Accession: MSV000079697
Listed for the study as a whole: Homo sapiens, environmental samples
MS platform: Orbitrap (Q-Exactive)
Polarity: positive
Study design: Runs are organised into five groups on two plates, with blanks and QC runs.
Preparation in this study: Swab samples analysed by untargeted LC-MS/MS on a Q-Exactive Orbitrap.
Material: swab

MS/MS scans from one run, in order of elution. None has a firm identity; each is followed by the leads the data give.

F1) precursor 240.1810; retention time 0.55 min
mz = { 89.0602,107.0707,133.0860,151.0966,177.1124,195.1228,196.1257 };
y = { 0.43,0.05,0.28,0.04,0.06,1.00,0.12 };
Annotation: Likely 3,6,9,12-Tetraoxatetradecan-1-ol, CCOCCOCCOCCOCCO (C10H22O5, [M+NH4]+). (p = 0.73).
Peaks:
- 89.0602 = C4H9O2+
- 107.0707 = C4H11O3+
- 151.0966 = C6H15O4+ (C4H11NO lost)
- 177.1124 = C8H17O4+ (C2H9NO lost)
- 195.1228 = C8H19O5+ (C2H7N lost)
Chance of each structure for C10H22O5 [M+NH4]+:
- 3,6,9,12-Tetraoxatetradecan-1-ol, CCOCCOCCOCCOCCO, p=73%
- none of these, p=27%

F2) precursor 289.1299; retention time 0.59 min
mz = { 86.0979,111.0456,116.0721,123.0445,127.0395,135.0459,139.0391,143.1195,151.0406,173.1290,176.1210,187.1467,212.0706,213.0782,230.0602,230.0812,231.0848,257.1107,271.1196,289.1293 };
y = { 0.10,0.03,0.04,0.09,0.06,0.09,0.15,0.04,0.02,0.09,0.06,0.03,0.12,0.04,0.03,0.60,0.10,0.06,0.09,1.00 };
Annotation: C14H17N4O3+; most likely C14H16N4O3 as [M+H]+. No structure assigned. (p = 0.75).
Peaks:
- 123.0445 = C7H7O2+
- 127.0395 = C6H7O3+
- 139.0391 = C7H7O3+
- 212.0706 = C13H10NO2+ (CH7N3O lost)
- 213.0782 = C11H9N4O+ (C3H8O2 lost)
- 230.0812 = C13H12NO3+ (CH5N3 lost)
- 271.1196 = C14H15N4O2+ (H2O lost)
- 289.1293 = precursor

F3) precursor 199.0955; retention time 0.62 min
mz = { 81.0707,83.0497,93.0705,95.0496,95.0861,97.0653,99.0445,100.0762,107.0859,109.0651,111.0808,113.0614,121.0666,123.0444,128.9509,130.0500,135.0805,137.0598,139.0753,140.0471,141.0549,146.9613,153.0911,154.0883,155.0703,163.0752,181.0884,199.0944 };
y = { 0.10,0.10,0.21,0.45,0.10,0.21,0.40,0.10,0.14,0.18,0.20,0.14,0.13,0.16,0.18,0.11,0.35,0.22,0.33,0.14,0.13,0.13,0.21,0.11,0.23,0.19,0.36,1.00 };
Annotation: Precursor loses 2 H2O to 163.0752, CH2O2 to 153.0911, C2H4O2 to 139.0753, CH2O2 + H2O to 135.0805. Fragments with one fitting formula: 155.0703 C8H11O3+, 141.0549 C7H9O3+, 135.0805 C9H11O+, 130.0500 C5H8NO3+, 123.0444 C7H7O2+, 111.0808 C7H11O+, 109.0651 C7H9O+, 107.0859 C8H11+, 99.0445 C5H7O2+, 97.0653 C6H9O+, 95.0861 C7H11+, 95.0496 C6H7O+, 93.0705 C7H9+, 83.0497 C5H7O+. Formula: undetermined. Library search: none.

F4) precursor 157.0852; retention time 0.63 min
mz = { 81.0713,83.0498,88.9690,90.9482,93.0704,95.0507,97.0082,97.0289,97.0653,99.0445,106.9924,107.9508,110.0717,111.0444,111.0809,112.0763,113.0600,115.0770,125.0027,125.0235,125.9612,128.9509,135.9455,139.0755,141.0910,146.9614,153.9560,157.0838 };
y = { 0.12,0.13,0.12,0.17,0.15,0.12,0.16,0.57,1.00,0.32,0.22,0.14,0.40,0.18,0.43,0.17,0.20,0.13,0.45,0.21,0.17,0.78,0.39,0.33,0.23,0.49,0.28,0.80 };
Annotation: Precursor loses H2O to 139.0755, CH2O2 to 111.0809, C2H6O to 111.0444, C2H4O2 to 97.0653. Fragments with one fitting formula: 141.0910 C8H13O2+, 113.0600 C6H9O2+, 112.0763 C6H10NO+, 111.0809 C7H11O+, 111.0444 C6H7O2+, 110.0717 C5H8N3+, 99.0445 C5H7O2+, 97.0653 C6H9O+, 97.0289 C5H5O2+, 93.0704 C7H9+, 83.0498 C5H7O+. Possible markers: 110.0717 (histidine immonium). Formula: undetermined. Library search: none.

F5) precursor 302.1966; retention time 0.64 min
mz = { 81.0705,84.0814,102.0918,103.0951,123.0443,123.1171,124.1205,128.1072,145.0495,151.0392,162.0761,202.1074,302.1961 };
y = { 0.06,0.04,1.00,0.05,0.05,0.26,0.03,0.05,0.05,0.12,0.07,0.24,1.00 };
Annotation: Ion formula probably C15H28NO5+. (p = 0.66).
Peaks:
- 81.0705 = C6H9+
- 102.0918 = C5H12NO+
- 123.0443 = C7H7O2+
- 123.1171 = C9H15+
- 128.1072 = C7H14NO+
- 145.0495 = C6H9O4+
- 151.0392 = C8H7O3+
- 162.0761 = C6H12NO4+
- 202.1074 = C9H16NO4+
- 302.1961 = precursor
Chance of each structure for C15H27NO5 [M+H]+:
- CC1(C)CC(O)CC(C)(C)N1CCOC(=O)CCC(=O)O, p=41%
- CC1(C)CC(OC(=O)CCC(=O)O)CC(C)(C)N1CCO, p=8%
- none of these, p=51%

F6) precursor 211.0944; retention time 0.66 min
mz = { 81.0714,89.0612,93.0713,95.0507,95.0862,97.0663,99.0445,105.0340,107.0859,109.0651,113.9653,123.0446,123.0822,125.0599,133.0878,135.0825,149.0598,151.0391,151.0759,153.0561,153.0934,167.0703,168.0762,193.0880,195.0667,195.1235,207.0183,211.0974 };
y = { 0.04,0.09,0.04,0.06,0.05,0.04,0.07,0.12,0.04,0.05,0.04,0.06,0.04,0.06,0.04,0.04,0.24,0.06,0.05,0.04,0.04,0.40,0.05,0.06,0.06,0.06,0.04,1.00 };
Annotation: Fragments with one fitting formula: 99.0445 C5H7O2+, 95.0862 C7H11+. Formula: undetermined. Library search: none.

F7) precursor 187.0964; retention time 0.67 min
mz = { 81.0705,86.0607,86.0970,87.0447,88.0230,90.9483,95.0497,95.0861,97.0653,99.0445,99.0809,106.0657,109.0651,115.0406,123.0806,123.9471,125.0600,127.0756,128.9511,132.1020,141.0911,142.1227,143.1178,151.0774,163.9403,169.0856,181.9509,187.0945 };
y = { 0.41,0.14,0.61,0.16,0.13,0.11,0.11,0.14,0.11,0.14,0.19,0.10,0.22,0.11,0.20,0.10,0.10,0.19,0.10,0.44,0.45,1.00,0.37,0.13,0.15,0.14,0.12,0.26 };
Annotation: Precursor loses H2O to 169.0856, CH2O2 to 141.0911, C2H4O2 to 127.0756. Fragments with one fitting formula: 141.0911 C8H13O2+, 127.0756 C7H11O2+, 125.0600 C7H9O2+, 109.0651 C7H9O+, 106.0657 C7H8N+, 99.0809 C6H11O+, 99.0445 C5H7O2+, 97.0653 C6H9O+, 95.0861 C7H11+, 95.0497 C6H7O+, 87.0447 C4H7O2+, 81.0705 C6H9+. Formula: undetermined. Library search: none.

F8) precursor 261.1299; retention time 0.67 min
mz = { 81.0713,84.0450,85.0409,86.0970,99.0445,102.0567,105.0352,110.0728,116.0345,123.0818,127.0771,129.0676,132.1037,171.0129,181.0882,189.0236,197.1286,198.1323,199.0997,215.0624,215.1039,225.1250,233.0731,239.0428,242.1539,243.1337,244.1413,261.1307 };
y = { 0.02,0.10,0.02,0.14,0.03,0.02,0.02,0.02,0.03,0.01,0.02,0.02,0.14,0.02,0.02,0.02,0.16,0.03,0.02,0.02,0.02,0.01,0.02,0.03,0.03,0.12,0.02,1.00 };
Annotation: Formula: undetermined. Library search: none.

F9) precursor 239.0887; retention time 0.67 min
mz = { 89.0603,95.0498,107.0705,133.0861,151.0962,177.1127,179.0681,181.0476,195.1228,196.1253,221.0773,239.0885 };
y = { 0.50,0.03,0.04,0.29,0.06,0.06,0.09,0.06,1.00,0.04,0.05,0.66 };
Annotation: Ion formula C10H16NaO5+; adduct and structure open. A better scan would help confirm this.

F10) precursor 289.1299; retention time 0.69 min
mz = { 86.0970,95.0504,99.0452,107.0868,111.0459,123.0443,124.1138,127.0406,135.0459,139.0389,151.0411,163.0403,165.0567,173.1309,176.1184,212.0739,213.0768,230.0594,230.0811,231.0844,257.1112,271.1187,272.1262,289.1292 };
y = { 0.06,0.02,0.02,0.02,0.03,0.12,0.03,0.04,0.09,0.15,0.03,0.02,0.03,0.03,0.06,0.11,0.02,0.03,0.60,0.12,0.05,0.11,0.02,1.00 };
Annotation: C14H17N4O3+; most likely C14H16N4O3 as [M+H]+. No structure assigned. A better scan would help confirm this. (p = 0.72).
Peaks:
- 86.0970 = C5H12N+
- 123.0443 = C7H7O2+
- 139.0389 = C7H7O3+
- 176.1184 = C10H14N3+
- 230.0811 = C13H12NO3+ (CH5N3 lost)
- 271.1187 = C14H15N4O2+ (H2O lost)
- 289.1292 = precursor

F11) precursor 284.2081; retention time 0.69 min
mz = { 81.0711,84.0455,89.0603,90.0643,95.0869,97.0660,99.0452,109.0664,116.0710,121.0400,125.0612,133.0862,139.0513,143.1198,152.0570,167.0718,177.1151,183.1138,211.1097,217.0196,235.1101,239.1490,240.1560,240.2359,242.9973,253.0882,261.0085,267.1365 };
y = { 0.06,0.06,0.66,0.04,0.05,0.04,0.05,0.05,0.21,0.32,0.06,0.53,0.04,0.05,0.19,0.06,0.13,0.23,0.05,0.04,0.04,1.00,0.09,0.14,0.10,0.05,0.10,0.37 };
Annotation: Ion formula probably C12H30NO6+. A better scan would help confirm this. (p = 0.86).
Peaks:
- 89.0603 = C4H9O2+
- 97.0660 = C6H9O+
- 99.0452 = C5H7O2+
- 133.0862 = C6H13O3+
- 239.1490 = C10H23O6+ (C2H7N lost)

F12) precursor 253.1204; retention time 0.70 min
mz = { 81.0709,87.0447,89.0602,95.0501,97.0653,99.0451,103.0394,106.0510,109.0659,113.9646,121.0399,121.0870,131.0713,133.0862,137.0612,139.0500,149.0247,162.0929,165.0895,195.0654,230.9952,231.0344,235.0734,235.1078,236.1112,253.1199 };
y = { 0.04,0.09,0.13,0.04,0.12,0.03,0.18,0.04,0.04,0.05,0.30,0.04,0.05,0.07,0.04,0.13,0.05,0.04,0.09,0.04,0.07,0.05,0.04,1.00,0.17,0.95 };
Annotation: Ion formula probably C12H17N2O4+. (p = 0.76).
Peaks:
- 81.0709 = C6H9+
- 87.0447 = C4H7O2+
- 89.0602 = C4H9O2+
- 97.0653 = C6H9O+
- 103.0394 = C4H7O3+
- 109.0659 = C7H9O+
- 121.0399 = C6H5N2O+
- 131.0713 = C6H11O3+
- 133.0862 = C6H13O3+
- 139.0500 = C6H7N2O2+
- 195.0654 = C10H11O4+ (C2H6N2 lost)
- 235.1078 = C12H15N2O3+ (H2O lost)
- 253.1199 = precursor

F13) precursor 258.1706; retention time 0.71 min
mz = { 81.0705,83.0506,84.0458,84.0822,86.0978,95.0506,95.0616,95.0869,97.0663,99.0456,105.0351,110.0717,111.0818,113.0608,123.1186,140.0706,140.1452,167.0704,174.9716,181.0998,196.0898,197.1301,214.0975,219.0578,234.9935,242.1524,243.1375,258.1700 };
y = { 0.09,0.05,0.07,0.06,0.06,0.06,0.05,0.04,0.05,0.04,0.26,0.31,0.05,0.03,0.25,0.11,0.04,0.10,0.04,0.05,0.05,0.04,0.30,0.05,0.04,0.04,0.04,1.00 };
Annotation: Ion formula probably C13H24NO4+. A better scan would help confirm this.

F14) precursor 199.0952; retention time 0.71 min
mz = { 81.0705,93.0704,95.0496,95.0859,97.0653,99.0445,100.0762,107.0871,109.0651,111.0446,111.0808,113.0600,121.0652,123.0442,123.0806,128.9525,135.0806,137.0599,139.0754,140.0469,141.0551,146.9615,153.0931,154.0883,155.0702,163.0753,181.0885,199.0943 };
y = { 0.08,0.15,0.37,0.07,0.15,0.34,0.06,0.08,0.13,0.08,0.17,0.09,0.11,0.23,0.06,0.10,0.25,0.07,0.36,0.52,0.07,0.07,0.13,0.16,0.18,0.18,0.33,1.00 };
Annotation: Precursor loses 2 H2O to 163.0753, C2H4O2 to 139.0754. Fragments with one fitting formula: 155.0702 C8H11O3+, 141.0551 C7H9O3+, 135.0806 C9H11O+, 123.0442 C7H7O2+, 121.0652 C8H9O+, 113.0600 C6H9O2+, 111.0808 C7H11O+, 111.0446 C6H7O2+, 109.0651 C7H9O+, 99.0445 C5H7O2+, 97.0653 C6H9O+, 95.0859 C7H11+, 95.0496 C6H7O+, 93.0704 C7H9+, 81.0705 C6H9+. Formula: undetermined. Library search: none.

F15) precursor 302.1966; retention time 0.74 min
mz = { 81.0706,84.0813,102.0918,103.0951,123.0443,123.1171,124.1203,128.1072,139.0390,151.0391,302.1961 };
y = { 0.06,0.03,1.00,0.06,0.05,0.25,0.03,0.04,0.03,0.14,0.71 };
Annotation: Likely CC1(C)CC(OC(=O)CCC(=O)O)CC(C)(C)N1CCO (C15H27NO5, [M+H]+). (p = 0.71).
Peaks:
- 81.0706 = C6H9+
- 102.0918 = C5H12NO+
- 123.0443 = C7H7O2+
- 123.1171 = C9H15+
- 151.0391 = C8H7O3+
- 302.1961 = precursor
Chance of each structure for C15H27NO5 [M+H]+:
- CC1(C)CC(OC(=O)CCC(=O)O)CC(C)(C)N1CCO, p=71%
- none of these, p=29%

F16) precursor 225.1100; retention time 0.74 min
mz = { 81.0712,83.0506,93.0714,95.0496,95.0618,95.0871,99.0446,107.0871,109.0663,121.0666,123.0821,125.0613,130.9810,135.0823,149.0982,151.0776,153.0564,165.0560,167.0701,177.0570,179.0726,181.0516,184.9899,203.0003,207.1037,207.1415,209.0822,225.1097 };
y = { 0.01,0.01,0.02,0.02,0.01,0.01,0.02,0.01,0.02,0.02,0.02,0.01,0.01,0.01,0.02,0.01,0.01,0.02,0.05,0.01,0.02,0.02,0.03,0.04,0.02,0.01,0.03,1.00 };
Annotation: Ion formula probably C10H18NaO4+. A better scan would help confirm this.

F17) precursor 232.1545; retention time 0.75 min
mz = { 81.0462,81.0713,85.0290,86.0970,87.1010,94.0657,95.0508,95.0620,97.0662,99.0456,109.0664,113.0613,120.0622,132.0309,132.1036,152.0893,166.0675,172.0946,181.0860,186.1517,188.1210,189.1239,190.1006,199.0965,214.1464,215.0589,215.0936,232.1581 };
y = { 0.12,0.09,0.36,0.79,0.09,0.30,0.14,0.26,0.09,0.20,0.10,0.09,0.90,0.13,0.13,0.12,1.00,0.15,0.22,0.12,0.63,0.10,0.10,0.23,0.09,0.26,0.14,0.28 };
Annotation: Ion formula C11H22NO4+; adduct and structure open. Much of the strong signal is not assigned to this ion.

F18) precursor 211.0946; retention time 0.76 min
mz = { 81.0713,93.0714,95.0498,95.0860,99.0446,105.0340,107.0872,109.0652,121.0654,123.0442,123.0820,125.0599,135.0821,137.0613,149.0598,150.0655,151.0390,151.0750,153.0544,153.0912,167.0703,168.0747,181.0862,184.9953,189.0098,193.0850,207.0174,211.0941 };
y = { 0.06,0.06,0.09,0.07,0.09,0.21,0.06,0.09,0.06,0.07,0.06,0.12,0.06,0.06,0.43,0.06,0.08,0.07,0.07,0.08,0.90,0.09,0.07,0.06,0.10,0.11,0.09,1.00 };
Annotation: Ion formula probably C9H16NaO4+. A better scan would help confirm this.

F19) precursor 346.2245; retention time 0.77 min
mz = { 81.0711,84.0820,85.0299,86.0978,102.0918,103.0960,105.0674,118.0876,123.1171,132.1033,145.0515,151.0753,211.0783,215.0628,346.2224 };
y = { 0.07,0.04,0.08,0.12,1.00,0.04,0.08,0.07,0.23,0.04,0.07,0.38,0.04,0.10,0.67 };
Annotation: Fragments with one fitting formula: 145.0515 C7H5N4+, 123.1171 C9H15+, 102.0918 C5H12NO+. Formula: undetermined. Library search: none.
